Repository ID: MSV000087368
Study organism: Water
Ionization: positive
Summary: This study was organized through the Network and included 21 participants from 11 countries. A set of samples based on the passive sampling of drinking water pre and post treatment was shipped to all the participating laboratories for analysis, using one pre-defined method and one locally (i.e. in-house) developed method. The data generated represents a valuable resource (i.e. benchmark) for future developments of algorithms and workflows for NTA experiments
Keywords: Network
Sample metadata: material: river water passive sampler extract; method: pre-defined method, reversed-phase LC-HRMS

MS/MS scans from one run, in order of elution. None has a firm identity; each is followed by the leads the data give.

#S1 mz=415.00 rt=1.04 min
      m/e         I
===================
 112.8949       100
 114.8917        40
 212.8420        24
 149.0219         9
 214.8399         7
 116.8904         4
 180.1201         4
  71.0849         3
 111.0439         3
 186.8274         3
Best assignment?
Reads as inorganic or metal-containing ion.

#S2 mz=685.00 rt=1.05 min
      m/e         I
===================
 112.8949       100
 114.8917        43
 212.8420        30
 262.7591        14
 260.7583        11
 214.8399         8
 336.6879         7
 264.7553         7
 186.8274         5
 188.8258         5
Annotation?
Reads as inorganic or metal-containing ion.

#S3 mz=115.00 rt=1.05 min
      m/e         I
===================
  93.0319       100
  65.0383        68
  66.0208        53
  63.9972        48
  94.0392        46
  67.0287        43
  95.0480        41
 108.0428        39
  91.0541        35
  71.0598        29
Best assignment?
Unassigned.

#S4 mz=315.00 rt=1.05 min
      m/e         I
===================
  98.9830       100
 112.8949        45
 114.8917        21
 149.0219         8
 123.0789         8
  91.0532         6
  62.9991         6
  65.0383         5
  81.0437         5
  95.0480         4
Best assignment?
Reads as inorganic or metal-containing ion. This scan alone may not settle the call.

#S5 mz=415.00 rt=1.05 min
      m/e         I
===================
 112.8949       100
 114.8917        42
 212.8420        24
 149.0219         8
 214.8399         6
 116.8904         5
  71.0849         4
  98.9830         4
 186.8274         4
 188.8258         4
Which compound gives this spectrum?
Reads as inorganic or metal-containing ion.

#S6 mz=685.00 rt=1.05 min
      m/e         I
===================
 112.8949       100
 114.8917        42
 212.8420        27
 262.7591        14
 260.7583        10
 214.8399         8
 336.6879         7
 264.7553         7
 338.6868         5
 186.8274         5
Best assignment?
Reads as inorganic or metal-containing ion.

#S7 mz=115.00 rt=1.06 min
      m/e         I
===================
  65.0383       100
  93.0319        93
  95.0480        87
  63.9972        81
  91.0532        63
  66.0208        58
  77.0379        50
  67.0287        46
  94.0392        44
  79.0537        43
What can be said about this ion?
No annotation.

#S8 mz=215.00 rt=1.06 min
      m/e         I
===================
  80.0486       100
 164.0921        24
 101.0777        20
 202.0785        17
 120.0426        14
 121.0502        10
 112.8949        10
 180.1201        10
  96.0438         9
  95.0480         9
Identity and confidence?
No annotation.
